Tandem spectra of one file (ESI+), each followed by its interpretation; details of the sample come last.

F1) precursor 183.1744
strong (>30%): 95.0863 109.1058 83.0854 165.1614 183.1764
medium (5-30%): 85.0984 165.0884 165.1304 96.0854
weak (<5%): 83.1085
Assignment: Ion formula C12H23O+; adduct and structure open. RT 374 s.

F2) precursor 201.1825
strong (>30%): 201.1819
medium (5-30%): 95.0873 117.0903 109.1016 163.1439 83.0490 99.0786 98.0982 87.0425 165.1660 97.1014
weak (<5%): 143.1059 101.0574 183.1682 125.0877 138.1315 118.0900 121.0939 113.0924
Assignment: No confident match or formula. RT 371 s.

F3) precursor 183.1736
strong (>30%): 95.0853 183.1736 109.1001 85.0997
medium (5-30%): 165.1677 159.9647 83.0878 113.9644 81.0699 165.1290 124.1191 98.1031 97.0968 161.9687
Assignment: Ion formula C12H23O+; adduct and structure open. This scan alone may not settle the call. (p = 0.94). RT 376 s.
Chance of each structure: Dodecanoic acid, CCCCCCCCCCCC(=O)O as [M+H-H2O]+: 23% | Geosmin, CC1CCCC2(C)CCCCC12O as [M+H]+: 5% | other: 72%
Peak formulas, by exact mass: 183.1736 = C12H23O+ (precursor) | 109.1001 = C8H13+ (C4H10O lost) | 95.0853 = C7H11+ (C5H12O lost) | 85.0997 = C6H13+ (C6H10O lost) | 81.0699 = C6H9+

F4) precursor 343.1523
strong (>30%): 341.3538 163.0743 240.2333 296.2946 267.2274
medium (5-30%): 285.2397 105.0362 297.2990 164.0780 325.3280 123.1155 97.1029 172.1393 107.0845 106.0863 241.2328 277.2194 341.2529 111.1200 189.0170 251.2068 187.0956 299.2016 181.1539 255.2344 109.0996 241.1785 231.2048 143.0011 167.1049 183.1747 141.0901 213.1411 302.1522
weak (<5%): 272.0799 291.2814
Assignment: Ion formula C20H23O5+; adduct and structure open. This scan alone may not settle the call. Some main peaks are unassigned, so the spectrum may be mixed. RT 373 s.

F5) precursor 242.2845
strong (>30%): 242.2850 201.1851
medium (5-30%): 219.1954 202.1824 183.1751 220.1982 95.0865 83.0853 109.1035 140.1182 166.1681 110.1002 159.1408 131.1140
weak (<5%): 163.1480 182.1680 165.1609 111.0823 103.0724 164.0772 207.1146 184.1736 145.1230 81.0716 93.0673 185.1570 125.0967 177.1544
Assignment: Tentative composition C16H36N+. This scan alone may not settle the call. Some main peaks are unassigned, so the spectrum may be mixed. RT 374 s.

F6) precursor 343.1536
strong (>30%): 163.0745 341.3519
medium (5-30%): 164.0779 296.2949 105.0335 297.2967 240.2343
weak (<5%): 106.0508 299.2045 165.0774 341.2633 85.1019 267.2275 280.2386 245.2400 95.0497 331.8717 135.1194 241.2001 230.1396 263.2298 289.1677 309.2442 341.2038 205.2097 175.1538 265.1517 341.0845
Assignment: [M+H]+ of C20H22O5, probably Di(propylene glycol) dibenzoate, CC(COCC(C)OC(=O)c1ccccc1)OC(=O)c1ccccc1. (p = 0.83). RT 368 s.
Chance of each structure for C20H22O5 [M+H]+: Di(propylene glycol) dibenzoate, CC(COCC(C)OC(=O)c1ccccc1)OC(=O)c1ccccc1: 83% | 2-(2-benzoyloxypropoxy)propyl benzoate, CC(COC(=O)c1ccccc1)OCC(C)OC(=O)c1ccccc1: 6% | other: 11%
Peak formulas, by exact mass: 163.0745 = C10H11O2+ from *CC(C)OC(=O)c1ccccc1 | 105.0335 = C7H5O+ benzoyl

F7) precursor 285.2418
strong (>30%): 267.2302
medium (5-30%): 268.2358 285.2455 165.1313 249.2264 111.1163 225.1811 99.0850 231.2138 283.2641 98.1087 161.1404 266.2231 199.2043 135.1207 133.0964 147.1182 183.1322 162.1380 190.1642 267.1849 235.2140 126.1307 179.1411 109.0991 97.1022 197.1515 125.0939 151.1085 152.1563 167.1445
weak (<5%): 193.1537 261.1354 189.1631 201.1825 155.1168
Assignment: Ion C17H33O3+, likely [M+H]+ of C17H32O3; structure open. (p = 0.82). RT 373 s.
Peak formulas, by exact mass: 267.2302 = C17H31O2+ (H2O lost) | 199.2043 = C13H27O+ (C4H6O2 lost) | 189.1631 = C14H21+ (C3H12O3 lost) | 111.1163 = C8H15+ | 97.1022 = C7H13+

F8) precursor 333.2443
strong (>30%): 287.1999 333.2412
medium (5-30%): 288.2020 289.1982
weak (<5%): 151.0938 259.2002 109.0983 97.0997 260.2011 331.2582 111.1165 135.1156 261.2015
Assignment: Tentative formulas, best first: C21H33O3+ (score 0.25, explains 49%). RT 371 s.

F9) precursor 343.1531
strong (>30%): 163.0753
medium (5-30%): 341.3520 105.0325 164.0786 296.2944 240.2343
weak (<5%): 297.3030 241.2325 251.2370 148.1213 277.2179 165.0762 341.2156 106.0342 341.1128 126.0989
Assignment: Likely Di(propylene glycol) dibenzoate, CC(COCC(C)OC(=O)c1ccccc1)OC(=O)c1ccccc1 or a close isomer (C20H22O5, [M+H]+). This scan alone may not settle the call. (p = 0.70). RT 367 s.
Chance of each structure for C20H22O5 [M+H]+: Di(propylene glycol) dibenzoate, CC(COCC(C)OC(=O)c1ccccc1)OC(=O)c1ccccc1: 47% | 2-(2-benzoyloxypropoxy)propyl benzoate, CC(COC(=O)c1ccccc1)OCC(C)OC(=O)c1ccccc1: 7% | 3-(3-benzoyloxypropoxy)propyl benzoate, O=C(OCCCOCCCOC(=O)c1ccccc1)c1ccccc1: 5% | other: 41%
Peak formulas, by exact mass: 163.0753 = C10H11O2+ | 105.0325 = C7H5O+

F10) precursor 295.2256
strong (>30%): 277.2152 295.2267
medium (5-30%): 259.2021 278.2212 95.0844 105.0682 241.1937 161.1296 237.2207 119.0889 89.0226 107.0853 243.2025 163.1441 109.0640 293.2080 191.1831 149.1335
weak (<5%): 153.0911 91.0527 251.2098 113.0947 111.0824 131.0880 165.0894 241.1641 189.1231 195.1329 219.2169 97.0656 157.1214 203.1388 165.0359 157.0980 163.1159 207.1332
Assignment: Ion C18H31O3+, likely [M+H]+ of C18H30O3; structure open. (p = 0.78). RT 368 s.
Peak formulas, by exact mass: 295.2267 = C18H31O3+ (precursor) | 277.2152 = C18H29O2+ (H2O lost) | 241.1937 = C18H25+ (3 H2O lost) | 237.2207 = C16H29O+ (C2H2O2 lost) | 153.0911 = C9H13O2+ | 149.1335 = C11H17+ | 113.0947 = C7H13O+ | 109.0640 = C7H9O+ | 107.0853 = C8H11+ | 95.0844 = C7H11+ | 89.0226 = C3H5O3+

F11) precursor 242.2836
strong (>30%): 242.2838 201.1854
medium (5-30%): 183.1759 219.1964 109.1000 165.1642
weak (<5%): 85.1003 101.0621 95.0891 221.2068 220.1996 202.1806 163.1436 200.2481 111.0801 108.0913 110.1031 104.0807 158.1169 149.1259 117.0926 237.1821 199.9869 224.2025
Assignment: Tentative composition C16H36N+. This scan alone may not settle the call. RT 372 s.

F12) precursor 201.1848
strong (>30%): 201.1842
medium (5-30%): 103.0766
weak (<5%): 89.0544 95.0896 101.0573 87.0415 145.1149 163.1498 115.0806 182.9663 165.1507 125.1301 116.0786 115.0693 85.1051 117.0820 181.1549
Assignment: Ion C12H25O2+, likely [M+H]+ of C12H24O2; structure open. RT 375 s.

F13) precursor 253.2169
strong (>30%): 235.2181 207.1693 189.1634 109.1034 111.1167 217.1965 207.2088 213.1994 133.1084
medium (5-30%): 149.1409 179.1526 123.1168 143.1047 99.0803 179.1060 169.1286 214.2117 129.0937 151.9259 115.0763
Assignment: Losses from the precursor: 2 H2O to 217.1965. Fragments with one fitting formula: 123.1168 C9H15+, 115.0763 C6H11O2+, 111.1167 C8H15+. RT 375 s.

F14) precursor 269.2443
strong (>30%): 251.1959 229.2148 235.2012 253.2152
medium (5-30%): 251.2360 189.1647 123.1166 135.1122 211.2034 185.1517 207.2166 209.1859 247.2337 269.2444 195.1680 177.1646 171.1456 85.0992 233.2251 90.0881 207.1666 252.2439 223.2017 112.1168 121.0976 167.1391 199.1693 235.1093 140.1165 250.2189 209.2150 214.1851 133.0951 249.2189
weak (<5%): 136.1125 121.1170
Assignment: Losses from the precursor: C2H6O to 223.2017. RT 370 s.

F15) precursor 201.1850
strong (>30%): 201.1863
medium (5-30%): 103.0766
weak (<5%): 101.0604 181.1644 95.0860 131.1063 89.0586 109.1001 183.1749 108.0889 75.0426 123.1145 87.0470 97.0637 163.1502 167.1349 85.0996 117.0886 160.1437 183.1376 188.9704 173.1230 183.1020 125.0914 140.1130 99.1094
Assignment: Ion C12H25O2+, likely [M+H]+ of C12H24O2; structure open. RT 373 s.

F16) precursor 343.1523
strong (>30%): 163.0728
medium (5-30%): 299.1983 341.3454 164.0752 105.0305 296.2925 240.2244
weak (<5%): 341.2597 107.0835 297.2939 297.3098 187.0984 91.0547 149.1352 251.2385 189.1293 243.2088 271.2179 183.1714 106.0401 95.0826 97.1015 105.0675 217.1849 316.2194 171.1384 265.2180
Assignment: Ion formula C20H23O5+; adduct and structure open. This scan alone may not settle the call. Some main peaks are unassigned, so the spectrum may be mixed. RT 371 s.

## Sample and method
Organism: Homo sapiens
Acquired on: maXis
Preparation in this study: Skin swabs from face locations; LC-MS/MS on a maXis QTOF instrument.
Treatment: Colgate facial cleanser
Time: day 14, 88 hours after use
Material: facial skin swab
Project: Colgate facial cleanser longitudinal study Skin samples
